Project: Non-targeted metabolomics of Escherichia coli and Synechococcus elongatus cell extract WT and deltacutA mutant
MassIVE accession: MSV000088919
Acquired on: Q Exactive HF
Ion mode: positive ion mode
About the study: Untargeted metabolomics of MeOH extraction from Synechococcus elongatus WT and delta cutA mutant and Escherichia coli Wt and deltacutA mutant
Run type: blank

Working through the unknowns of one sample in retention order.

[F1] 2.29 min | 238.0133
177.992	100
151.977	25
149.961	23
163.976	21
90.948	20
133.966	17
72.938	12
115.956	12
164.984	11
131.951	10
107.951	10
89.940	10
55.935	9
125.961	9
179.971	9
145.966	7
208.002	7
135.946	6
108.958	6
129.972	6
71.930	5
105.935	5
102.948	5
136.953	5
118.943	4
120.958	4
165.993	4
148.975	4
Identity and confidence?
Likely inorganic or metal-containing ion.

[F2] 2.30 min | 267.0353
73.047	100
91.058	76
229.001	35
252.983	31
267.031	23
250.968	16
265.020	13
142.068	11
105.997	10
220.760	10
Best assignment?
Likely siloxane background ion. A better scan would help confirm this.

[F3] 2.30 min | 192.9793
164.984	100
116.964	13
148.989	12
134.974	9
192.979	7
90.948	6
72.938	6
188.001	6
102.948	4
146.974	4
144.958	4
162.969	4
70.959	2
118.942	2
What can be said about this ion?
Likely inorganic or metal-containing ion.

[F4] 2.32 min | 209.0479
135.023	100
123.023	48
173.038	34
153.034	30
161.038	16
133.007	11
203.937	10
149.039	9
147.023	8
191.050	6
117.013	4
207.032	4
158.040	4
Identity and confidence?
Probably not a sample metabolite as such: calcium adduct ion, CaC9H13O3+.

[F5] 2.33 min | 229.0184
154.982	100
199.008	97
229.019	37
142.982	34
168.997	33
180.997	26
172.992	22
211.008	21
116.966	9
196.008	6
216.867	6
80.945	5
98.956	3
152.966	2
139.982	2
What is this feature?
Neutral losses: H2O to 211.008, CH2O to 199.008, C2H4O2 to 168.997.

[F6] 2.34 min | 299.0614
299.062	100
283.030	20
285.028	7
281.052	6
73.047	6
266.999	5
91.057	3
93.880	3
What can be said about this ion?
Likely metal adduct ion.

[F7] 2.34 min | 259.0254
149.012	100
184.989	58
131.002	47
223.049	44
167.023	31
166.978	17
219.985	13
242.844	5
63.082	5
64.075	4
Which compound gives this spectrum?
Likely metal adduct ion.

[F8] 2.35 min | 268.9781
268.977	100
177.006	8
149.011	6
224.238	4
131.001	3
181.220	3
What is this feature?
Likely siloxane background ion. A better scan would help confirm this.

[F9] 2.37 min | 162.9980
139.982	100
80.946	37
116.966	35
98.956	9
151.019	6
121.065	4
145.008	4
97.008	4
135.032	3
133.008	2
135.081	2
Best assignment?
Likely inorganic or metal-containing ion.

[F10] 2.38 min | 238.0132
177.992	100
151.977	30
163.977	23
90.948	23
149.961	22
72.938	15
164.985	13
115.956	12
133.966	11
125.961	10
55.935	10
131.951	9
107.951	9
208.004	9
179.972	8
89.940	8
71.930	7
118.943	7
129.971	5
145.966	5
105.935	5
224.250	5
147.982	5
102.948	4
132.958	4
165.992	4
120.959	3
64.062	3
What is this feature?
Likely inorganic or metal-containing ion.

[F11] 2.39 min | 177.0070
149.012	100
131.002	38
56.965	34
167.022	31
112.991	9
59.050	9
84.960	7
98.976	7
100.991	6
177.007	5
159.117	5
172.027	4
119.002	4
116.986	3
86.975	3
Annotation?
Probably not a sample metabolite as such: calcium adduct ion, CaC4H9O5+.

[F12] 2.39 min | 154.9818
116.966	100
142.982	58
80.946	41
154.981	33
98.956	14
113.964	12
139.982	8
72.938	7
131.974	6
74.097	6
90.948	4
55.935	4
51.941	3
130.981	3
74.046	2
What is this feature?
Likely inorganic or metal-containing ion.

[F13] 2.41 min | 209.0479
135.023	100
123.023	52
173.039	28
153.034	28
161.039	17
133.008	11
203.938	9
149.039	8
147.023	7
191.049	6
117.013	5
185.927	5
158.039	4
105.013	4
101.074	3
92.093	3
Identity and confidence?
Probably not a sample metabolite as such: calcium adduct ion, CaC9H13O3+.

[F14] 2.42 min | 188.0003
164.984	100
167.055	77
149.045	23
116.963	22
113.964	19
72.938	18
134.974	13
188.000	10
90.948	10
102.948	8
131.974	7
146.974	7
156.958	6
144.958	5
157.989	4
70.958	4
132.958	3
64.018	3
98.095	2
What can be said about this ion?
Likely inorganic or metal-containing ion.

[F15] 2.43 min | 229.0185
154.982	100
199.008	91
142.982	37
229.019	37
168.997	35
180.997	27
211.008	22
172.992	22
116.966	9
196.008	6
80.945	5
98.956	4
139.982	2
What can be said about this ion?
Neutral losses: H2O to 211.008, CH2O to 199.008, C2H4O2 to 168.997.

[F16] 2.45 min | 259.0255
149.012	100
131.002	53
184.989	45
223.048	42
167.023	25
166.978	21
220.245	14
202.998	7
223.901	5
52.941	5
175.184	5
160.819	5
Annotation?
Likely metal adduct ion.

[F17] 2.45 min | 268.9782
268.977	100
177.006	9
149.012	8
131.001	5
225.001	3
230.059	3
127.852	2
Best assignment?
Likely siloxane background ion. A better scan would help confirm this.

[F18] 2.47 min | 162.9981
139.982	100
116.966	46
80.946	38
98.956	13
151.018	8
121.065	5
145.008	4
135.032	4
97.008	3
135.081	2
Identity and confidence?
Likely inorganic or metal-containing ion.

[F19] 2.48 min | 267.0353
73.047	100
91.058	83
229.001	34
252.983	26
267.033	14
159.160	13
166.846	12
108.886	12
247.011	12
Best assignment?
Likely metal adduct ion. A better scan would help confirm this.
